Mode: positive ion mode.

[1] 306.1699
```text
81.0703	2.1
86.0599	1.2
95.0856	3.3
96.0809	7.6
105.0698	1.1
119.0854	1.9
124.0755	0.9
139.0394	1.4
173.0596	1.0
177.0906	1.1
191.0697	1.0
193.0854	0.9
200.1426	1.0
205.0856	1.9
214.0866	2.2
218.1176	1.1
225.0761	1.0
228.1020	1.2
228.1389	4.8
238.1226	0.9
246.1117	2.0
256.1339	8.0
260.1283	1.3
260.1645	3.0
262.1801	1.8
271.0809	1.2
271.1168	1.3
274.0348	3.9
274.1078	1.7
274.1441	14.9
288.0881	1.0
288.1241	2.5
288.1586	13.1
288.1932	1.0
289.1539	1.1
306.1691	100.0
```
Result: Likely formula C17H23NO4 ([M+H]+, ion C17H24NO4+). Observed at 3.6 min.
Peak formulas, by exact mass: 306.1691 C17H24NO4+ precursor; 274.1441 C16H20NO3+ (CH4O lost); 262.1801 C16H24NO2+ (CO2 lost); 260.1645 C16H22NO2+ (CH2O2 lost); 260.1283 C15H18NO3+ (C2H6O lost); 256.1339 C16H18NO2+ (CH6O2 lost); 238.1226 C16H16NO+ (CH8O3 lost); 228.1389 C15H18NO+ (C2H6O3 lost); 228.1020 C14H14NO2+ (C3H10O2 lost); 218.1176 C13H16NO2+ (C4H8O2 lost); 205.0856 C12H13O3+ (C5H11NO lost); 200.1426 C14H18N+ (C3H6O4 lost); 193.0854 C11H13O3+ (C6H11NO lost); 191.0697 C11H11O3+ (C6H13NO lost); 177.0906 C11H13O2+ (C6H11NO2 lost); 173.0596 C11H9O2+ (C6H15NO2 lost); 139.0394 C7H7O3+ (C10H17NO lost); 124.0755 C7H10NO+ (C10H14O3 lost); 119.0854 C9H11+ (C8H13NO4 lost); 105.0698 C8H9+; 96.0809 C6H10N+; 95.0856 C7H11+; 86.0599 C4H8NO+; 81.0703 C6H9+

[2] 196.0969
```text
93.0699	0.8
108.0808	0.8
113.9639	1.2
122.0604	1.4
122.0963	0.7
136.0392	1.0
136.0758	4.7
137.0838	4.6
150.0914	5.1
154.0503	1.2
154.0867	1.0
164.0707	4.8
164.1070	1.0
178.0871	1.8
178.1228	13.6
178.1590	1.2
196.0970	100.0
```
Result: The ion is C10H14NO3+. Observed at 3.6 min.
Peak formulas, by exact mass: 196.0970 C10H14NO3+ precursor; 178.0871 C10H12NO2+ (H2O lost); 164.0707 C9H10NO2+ (CH4O lost); 154.0867 C8H12NO2+ (C2H2O lost); 154.0503 C7H8NO3+ (C3H6 lost); 150.0914 C9H12NO+ (CH2O2 lost); 137.0838 C8H11NO+•; 136.0758 C8H10NO+ (C2H4O2 lost); 136.0392 C7H6NO2+ (C3H8O lost); 122.0963 C8H12N+ (C2H2O3 lost); 122.0604 C7H8NO+ (C3H6O2 lost); 108.0808 C7H10N+ (C3H4O3 lost); 93.0699 C7H9+ (C3H5NO3 lost)

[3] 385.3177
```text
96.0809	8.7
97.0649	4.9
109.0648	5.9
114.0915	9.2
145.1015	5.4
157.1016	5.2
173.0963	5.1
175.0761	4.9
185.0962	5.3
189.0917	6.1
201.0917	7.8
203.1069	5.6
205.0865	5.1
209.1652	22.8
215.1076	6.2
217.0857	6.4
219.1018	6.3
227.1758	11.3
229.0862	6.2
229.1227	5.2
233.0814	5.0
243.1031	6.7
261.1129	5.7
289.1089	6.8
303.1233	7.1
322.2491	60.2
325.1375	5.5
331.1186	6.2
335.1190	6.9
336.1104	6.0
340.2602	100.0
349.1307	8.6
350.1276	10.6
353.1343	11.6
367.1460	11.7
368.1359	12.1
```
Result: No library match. Tentative formulas, best first: C20H41N4O3+, score 0.20. Losses from the precursor: C2H7N to 340.2602. By mass alone: 157.1016 C12H13+, 145.1015 C11H13+, 114.0915 C6H12NO+, 109.0648 C7H9O+, 96.0809 C6H10N+. Observed at 3.7 min.

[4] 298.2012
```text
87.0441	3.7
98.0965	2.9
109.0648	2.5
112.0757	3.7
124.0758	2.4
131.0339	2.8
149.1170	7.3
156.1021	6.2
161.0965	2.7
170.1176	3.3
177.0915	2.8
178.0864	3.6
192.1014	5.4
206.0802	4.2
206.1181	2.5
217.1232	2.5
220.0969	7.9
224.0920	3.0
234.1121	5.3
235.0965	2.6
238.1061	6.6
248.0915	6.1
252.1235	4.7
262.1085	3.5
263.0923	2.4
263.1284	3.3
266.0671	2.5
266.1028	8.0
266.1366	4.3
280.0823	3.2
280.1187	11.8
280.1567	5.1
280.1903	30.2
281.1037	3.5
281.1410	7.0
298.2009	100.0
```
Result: The ion is C16H28NO4+. Observed at 3.6 min.

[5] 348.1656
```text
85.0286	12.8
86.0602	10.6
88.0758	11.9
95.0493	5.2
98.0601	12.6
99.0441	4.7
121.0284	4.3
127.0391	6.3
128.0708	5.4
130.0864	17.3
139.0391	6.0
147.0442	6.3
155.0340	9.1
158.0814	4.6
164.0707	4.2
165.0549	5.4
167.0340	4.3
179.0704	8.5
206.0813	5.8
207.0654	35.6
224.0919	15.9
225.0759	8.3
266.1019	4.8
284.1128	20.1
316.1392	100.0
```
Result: Tentative composition C15H26NO8+. Observed at 3.6 min.
Peak formulas, by exact mass: 316.1392 C14H22NO7+ (CH4O lost); 284.1128 C13H18NO6+ (C2H8O2 lost); 266.1019 C13H16NO5+ (C2H10O3 lost); 179.0704 C10H11O3+ (C5H15NO5 lost); 167.0340 C8H7O4+ (C7H19NO4 lost); 165.0549 C9H9O3+ (C6H17NO5 lost); 164.0707 C9H10NO2+ (C6H16O6 lost); 158.0814 C7H12NO3+ (C8H14O5 lost); 155.0340 C7H7O4+ (C8H19NO4 lost); 147.0442 C9H7O2+; 139.0391 C7H7O3+; 130.0864 C6H12NO2+; 128.0708 C6H10NO2+; 127.0391 C6H7O3+; 121.0284 C7H5O2+; 99.0441 C5H7O2+; 98.0601 C5H8NO+; 95.0493 C6H7O+; 88.0758 C4H10NO+; 86.0602 C4H8NO+; 85.0286 C4H5O2+

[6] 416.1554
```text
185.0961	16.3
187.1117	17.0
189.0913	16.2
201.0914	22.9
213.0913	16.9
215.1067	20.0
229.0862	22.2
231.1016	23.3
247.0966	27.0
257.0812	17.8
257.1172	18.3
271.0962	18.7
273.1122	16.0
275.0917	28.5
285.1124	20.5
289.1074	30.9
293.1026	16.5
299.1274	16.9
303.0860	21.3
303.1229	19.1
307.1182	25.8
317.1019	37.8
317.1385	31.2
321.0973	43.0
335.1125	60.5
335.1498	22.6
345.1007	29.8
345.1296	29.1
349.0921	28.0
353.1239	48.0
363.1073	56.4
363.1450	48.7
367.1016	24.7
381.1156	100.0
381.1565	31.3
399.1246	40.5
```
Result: Likely formula C18H22O10 ([M+NH4]+, ion C18H26NO10+). Observed at 3.6 min.
Peak formulas, by exact mass: 367.1016 C17H19O9+ (CH7NO lost); 363.1073 C18H19O8+ (2 H2O + NH3 lost); 353.1239 C17H21O8+ (CH5NO2 lost); 349.0921 C17H17O8+ (CH9NO2 lost); 335.1125 C17H19O7+ (CH7NO3 lost); 321.0973 C16H17O7+ (C2H9NO3 lost); 317.1019 C17H17O6+ (CH9NO4 lost); 307.1182 C16H19O6+ (C2H7NO4 lost); 303.1229 C17H19O5+ (CH7NO5 lost); 303.0860 C16H15O6+ (C2H11NO4 lost); 293.1026 C15H17O6+ (C3H9NO4 lost); 289.1074 C16H17O5+ (C2H9NO5 lost); 285.1124 C17H17O4+ (CH9NO6 lost); 275.0917 C15H15O5+ (C3H11NO5 lost); 273.1122 C16H17O4+ (C2H9NO6 lost); 271.0962 C16H15O4+ (C2H11NO6 lost); 257.1172 C16H17O3+ (C2H9NO7 lost); 257.0812 C15H13O4+ (C3H13NO6 lost); 247.0966 C14H15O4+ (C4H11NO6 lost); 231.1016 C14H15O3+ (C4H11NO7 lost); 215.1067 C14H15O2+; 213.0913 C14H13O2+; 201.0914 C13H13O2+; 189.0913 C12H13O2+; 187.1117 C13H15O+; 185.0961 C13H13O+

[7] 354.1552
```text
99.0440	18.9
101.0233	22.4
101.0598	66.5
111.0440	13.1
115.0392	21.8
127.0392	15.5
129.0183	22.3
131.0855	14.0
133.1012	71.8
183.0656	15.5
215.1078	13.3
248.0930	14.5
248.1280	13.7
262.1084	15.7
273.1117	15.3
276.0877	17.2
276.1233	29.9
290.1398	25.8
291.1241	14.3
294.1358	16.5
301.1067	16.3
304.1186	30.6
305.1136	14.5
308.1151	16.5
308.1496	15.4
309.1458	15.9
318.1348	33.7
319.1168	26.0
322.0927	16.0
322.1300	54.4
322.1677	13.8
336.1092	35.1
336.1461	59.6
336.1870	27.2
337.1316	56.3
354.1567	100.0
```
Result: Tentative composition C17H24NO7+. Observed at 3.7 min.
Peak formulas, by exact mass: 354.1567 C17H24NO7+ precursor; 322.1300 C16H20NO6+ (CH4O lost); 319.1168 C17H19O6+ (H2O + NH3 lost); 318.1348 C17H20NO5+ (2 H2O lost); 308.1496 C16H22NO5+ (CH2O2 lost); 304.1186 C16H18NO5+ (CH6O2 lost); 301.1067 C17H17O5+ (2 H2O + NH3 lost); 290.1398 C16H20NO4+ (CH2O2 + H2O lost); 276.1233 C15H18NO4+ (C2H6O3 lost); 276.0877 C14H14NO5+ (C3H10O2 lost); 273.1117 C16H17O4+ (CH7NO3 lost); 262.1084 C14H16NO4+ (C3H8O3 lost); 248.1280 C14H18NO3+ (C3H6O4 lost); 215.1078 C14H15O2+ (C3H9NO5 lost); 183.0656 C9H11O4+ (C8H13NO3 lost); 133.1012 C10H13+; 131.0855 C10H11+; 129.0183 C5H5O4+; 127.0392 C6H7O3+; 115.0392 C5H7O3+; 111.0440 C6H7O2+; 101.0598 C5H9O2+; 101.0233 C4H5O3+; 99.0440 C5H7O2+

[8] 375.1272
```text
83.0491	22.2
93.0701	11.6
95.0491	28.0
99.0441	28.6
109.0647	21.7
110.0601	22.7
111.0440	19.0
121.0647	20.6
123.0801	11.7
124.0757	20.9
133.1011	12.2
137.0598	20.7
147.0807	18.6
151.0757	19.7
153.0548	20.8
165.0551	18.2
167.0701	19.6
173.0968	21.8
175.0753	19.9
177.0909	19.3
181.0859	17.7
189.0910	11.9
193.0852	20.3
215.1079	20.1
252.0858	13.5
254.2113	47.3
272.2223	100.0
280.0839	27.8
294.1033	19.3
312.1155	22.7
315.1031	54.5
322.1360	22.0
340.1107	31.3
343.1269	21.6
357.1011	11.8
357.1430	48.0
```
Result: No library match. No confident formula. By mass alone: 153.0548 C8H9O3+, 151.0757 C9H11O2+, 133.1011 C10H13+, 124.0757 C7H10NO+, 121.0647 C8H9O+, 111.0440 C6H7O2+, 110.0601 C6H8NO+, 109.0647 C7H9O+, 99.0441 C5H7O2+, 95.0491 C6H7O+, 93.0701 C7H9+, 83.0491 C5H7O+. Observed at 3.7 min.

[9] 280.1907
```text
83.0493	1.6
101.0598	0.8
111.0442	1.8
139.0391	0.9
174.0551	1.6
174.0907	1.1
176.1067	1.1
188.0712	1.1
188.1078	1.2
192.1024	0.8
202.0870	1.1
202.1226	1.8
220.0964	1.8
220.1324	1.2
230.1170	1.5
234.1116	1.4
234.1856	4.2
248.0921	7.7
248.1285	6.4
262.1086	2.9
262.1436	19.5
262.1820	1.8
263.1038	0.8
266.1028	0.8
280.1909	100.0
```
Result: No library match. No confident formula. Losses from the precursor: CH2O2 to 234.1856. By mass alone: 111.0442 C6H7O2+, 83.0493 C5H7O+. Observed at 3.7 min.

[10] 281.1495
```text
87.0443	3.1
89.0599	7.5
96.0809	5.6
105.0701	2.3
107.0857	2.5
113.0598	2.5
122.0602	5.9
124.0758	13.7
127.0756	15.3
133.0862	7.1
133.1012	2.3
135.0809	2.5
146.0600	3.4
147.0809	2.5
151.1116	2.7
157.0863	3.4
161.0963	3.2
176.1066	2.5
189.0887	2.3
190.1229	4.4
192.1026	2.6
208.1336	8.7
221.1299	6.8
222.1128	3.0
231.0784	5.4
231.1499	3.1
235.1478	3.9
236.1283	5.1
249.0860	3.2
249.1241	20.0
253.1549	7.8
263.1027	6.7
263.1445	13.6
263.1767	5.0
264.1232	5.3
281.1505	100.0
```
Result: Tentative composition C14H21N2O4+. This scan alone may not settle the call. Observed at 3.7 min.
Peak formulas, by exact mass: 281.1505 C14H21N2O4+ precursor; 264.1232 C14H18NO4+ (NH3 lost); 253.1549 C13H21N2O3+ (CO lost); 249.1241 C13H17N2O3+ (CH4O lost); 236.1283 C13H18NO3+ (CH3NO lost); 222.1128 C12H16NO3+ (C2H5NO lost); 208.1336 C12H18NO2+ (C2H3NO2 lost); 192.1026 C11H14NO2+ (C3H7NO2 lost); 190.1229 C12H16NO+ (C2H5NO3 lost); 176.1066 C11H14NO+ (C3H7NO3 lost); 161.0963 C11H13O+ (C3H8N2O3 lost); 157.0863 C8H13O3+ (C6H8N2O lost); 151.1116 C10H15O+ (C4H6N2O3 lost); 147.0809 C10H11O+ (C4H10N2O3 lost); 146.0600 C9H8NO+ (C5H13NO3 lost); 135.0809 C9H11O+ (C5H10N2O3 lost); 133.1012 C10H13+ (C4H8N2O4 lost); 127.0756 C7H11O2+ (C7H10N2O2 lost); 124.0758 C7H10NO+ (C7H11NO3 lost); 122.0602 C7H8NO+ (C7H13NO3 lost); 113.0598 C6H9O2+ (C8H12N2O2 lost); 107.0857 C8H11+ (C6H10N2O4 lost); 105.0701 C8H9+ (C6H12N2O4 lost); 96.0809 C6H10N+ (C8H11NO4 lost); 87.0443 C4H7O2+ (C10H14N2O2 lost)

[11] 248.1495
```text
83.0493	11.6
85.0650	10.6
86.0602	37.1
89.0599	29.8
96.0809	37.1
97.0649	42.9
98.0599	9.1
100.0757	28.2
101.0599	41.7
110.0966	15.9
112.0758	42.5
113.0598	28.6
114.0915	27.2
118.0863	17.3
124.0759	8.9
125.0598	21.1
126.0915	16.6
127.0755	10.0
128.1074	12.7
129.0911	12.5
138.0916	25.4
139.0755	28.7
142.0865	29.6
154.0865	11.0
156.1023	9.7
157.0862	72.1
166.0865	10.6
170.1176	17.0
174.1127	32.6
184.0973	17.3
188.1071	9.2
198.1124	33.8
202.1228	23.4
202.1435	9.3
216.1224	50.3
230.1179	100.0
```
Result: Likely formula C11H21NO5 ([M+H]+, ion C11H22NO5+). Observed at 3.6 min.
Peak formulas, by exact mass: 216.1224 C10H18NO4+ (CH4O lost); 202.1435 C10H20NO3+ (CH2O2 lost); 198.1124 C10H16NO3+ (CH6O2 lost); 184.0973 C9H14NO3+ (C2H8O2 lost); 174.1127 C8H16NO3+ (C3H6O2 lost); 170.1176 C9H16NO2+ (C2H6O3 lost); 166.0865 C9H12NO2+ (C2H10O3 lost); 157.0862 C8H13O3+ (C3H9NO2 lost); 156.1023 C8H14NO2+ (C3H8O3 lost); 154.0865 C8H12NO2+ (C3H10O3 lost); 142.0865 C7H12NO2+ (C4H10O3 lost); 139.0755 C8H11O2+ (C3H11NO3 lost); 138.0916 C8H12NO+ (C3H10O4 lost); 129.0911 C7H13O2+ (C4H9NO3 lost); 128.1074 C7H14NO+ (C4H8O4 lost); 127.0755 C7H11O2+ (C4H11NO3 lost); 126.0915 C7H12NO+ (C4H10O4 lost); 125.0598 C7H9O2+ (C4H13NO3 lost); 124.0759 C7H10NO+ (C4H12O4 lost); 118.0863 C5H12NO2+ (C6H10O3 lost); 114.0915 C6H12NO+ (C5H10O4 lost); 113.0598 C6H9O2+ (C5H13NO3 lost); 112.0758 C6H10NO+ (C5H12O4 lost); 110.0966 C7H12N+ (C4H10O5 lost); 101.0599 C5H9O2+ (C6H13NO3 lost); 100.0757 C5H10NO+ (C6H12O4 lost); 98.0599 C5H8NO+ (C6H14O4 lost); 97.0649 C6H9O+ (C5H13NO4 lost); 96.0809 C6H10N+ (C5H12O5 lost); 89.0599 C4H9O2+ (C7H13NO3 lost); 86.0602 C4H8NO+ (C7H14O4 lost); 85.0650 C5H9O+ (C6H13NO4 lost); 83.0493 C5H7O+ (C6H15NO4 lost)

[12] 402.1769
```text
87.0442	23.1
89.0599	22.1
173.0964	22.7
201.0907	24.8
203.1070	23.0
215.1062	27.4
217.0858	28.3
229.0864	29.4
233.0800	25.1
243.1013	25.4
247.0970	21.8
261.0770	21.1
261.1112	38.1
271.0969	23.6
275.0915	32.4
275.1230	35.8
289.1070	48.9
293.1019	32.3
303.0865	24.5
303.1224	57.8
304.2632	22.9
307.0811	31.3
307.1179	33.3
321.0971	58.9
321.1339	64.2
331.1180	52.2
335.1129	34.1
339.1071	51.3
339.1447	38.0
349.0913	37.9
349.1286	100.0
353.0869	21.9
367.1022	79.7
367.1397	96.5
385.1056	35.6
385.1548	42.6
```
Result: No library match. No confident formula. Losses from the precursor: H2O + NH3 to 367.1397. By mass alone: 89.0599 C4H9O2+, 87.0442 C4H7O2+. Possible markers: 89.0599 (polyethylene glycol unit). Observed at 3.7 min.

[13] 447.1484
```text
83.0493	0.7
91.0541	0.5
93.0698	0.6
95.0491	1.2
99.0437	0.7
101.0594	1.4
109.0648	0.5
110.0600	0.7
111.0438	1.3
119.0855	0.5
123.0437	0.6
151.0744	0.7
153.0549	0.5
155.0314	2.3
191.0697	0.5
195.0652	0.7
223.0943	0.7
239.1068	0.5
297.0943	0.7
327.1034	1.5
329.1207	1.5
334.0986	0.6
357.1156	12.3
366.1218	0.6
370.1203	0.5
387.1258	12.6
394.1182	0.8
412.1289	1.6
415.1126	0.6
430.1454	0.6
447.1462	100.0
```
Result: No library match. No confident formula. By mass alone: 111.0438 C6H7O2+, 110.0600 C6H8NO+, 101.0594 C5H9O2+, 95.0491 C6H7O+, 83.0493 C5H7O+. Observed at 3.6 min.

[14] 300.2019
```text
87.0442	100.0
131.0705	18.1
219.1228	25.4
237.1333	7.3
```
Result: Tentatively Hexaethylene glycol, OCCOCCOCCOCCOCCOCCO (C12H26O7, [M+NH4]+). Observed at 3.7 min.
Candidates for C12H26O7 [M+NH4]+, with the chance of each: Hexaethylene glycol, OCCOCCOCCOCCOCCOCCO (0.60); not listed (0.40)
Peak formulas, by exact mass: 237.1333 C10H21O6+ (C2H9NO lost); 219.1228 C10H19O5+ (C2H11NO2 lost); 131.0705 C6H11O3+ (C6H19NO4 lost); 87.0442 C4H7O2+

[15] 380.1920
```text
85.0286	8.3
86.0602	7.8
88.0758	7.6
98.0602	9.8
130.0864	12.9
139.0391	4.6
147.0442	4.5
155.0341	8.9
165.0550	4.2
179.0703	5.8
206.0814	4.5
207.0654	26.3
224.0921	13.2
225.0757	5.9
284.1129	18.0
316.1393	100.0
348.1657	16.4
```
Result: Likely formula C16H29NO9 ([M+H]+, ion C16H30NO9+). Observed at 3.6 min.
Peak formulas, by exact mass: 348.1657 C15H26NO8+ (CH4O lost); 316.1393 C14H22NO7+ (C2H8O2 lost); 284.1129 C13H18NO6+ (C3H12O3 lost); 207.0654 C11H11O4+ (C5H19NO5 lost); 206.0814 C11H12NO3+ (C5H18O6 lost); 179.0703 C10H11O3+; 165.0550 C9H9O3+; 155.0341 C7H7O4+; 147.0442 C9H7O2+; 139.0391 C7H7O3+; 130.0864 C6H12NO2+; 98.0602 C5H8NO+; 88.0758 C4H10NO+; 86.0602 C4H8NO+; 85.0286 C4H5O2+

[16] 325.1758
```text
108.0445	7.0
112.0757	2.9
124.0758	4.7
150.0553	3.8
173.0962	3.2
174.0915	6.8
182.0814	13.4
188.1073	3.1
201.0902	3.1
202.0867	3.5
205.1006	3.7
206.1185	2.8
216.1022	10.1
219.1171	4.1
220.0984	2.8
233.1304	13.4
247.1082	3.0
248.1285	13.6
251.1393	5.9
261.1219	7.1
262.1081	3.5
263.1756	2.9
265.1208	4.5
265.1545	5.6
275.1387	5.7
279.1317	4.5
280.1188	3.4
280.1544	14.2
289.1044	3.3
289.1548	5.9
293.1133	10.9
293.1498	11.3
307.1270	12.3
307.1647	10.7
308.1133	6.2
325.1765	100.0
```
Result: Tentative composition C16H25N2O5+. Observed at 3.6 min.
Peak formulas, by exact mass: 325.1765 C16H25N2O5+ precursor; 307.1647 C16H23N2O4+ (H2O lost); 293.1498 C15H21N2O4+ (CH4O lost); 289.1548 C16H21N2O3+ (2 H2O lost); 280.1544 C15H22NO4+ (CH3NO lost); 280.1188 C14H18NO5+ (C2H7N lost); 275.1387 C15H19N2O3+ (CH6O2 lost); 265.1545 C14H21N2O3+ (C2H4O2 lost); 263.1756 C15H23N2O2+ (CH2O3 lost); 262.1081 C14H16NO4+ (C2H9NO lost); 251.1393 C13H19N2O3+ (C3H6O2 lost); 248.1285 C14H18NO3+ (C2H7NO2 lost); 247.1082 C13H15N2O3+ (C3H10O2 lost); 216.1022 C13H14NO2+ (C3H11NO3 lost); 206.1185 C12H16NO2+ (C4H9NO3 lost); 201.0902 C13H13O2+ (C3H12N2O3 lost); 188.1073 C12H14NO+ (C4H11NO4 lost); 182.0814 C9H12NO3+ (C7H13NO2 lost); 174.0915 C11H12NO+ (C5H13NO4 lost); 173.0962 C12H13O+ (C4H12N2O4 lost); 150.0553 C8H8NO2+ (C8H17NO3 lost); 124.0758 C7H10NO+; 112.0757 C6H10NO+; 108.0445 C6H6NO+

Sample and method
Source given for the study: Coral reef
Study design: Exudates released by coral reef primary producers (two corals and three algal types) from Mo'orea were profiled by untargeted LC-MS/MS in incubation experiments. The design compares producer incubations with control seawater aquaria, in day and night incubations.
Material: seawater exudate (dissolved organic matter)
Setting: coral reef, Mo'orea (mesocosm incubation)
Study: IIN - Coral Reef Metabolites Moorea
Tags: GNPS, iin, coral reef, Moorea
MassIVE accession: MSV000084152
